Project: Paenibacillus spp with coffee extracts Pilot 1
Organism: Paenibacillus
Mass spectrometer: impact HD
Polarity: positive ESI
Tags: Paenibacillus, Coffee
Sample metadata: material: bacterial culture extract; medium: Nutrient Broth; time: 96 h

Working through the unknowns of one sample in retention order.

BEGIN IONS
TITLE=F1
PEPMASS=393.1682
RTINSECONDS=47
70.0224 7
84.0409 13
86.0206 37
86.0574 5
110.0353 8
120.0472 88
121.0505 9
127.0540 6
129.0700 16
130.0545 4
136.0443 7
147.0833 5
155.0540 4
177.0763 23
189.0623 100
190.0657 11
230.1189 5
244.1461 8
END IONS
By mass alone: 127.0540 C10H7+.

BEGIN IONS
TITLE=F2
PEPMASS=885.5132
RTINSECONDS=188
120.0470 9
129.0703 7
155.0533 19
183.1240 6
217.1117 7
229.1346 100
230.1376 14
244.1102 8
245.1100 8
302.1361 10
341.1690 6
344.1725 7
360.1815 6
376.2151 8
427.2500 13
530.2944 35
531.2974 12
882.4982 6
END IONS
No annotation.

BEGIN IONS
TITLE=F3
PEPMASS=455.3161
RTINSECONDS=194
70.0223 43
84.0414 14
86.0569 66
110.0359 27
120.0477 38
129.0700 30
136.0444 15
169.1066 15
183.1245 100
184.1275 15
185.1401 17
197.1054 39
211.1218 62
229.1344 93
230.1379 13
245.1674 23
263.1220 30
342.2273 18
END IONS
Unknown.

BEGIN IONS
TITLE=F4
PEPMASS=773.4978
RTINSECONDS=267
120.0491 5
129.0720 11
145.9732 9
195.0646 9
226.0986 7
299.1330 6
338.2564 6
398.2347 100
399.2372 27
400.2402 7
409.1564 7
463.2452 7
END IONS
Ion formula probably C42H66N6NaO6+. Confidence 0.53.
Peaks: m/z 299.1330 C10H20N4NaO5+ | m/z 398.2347 C25H28N5+
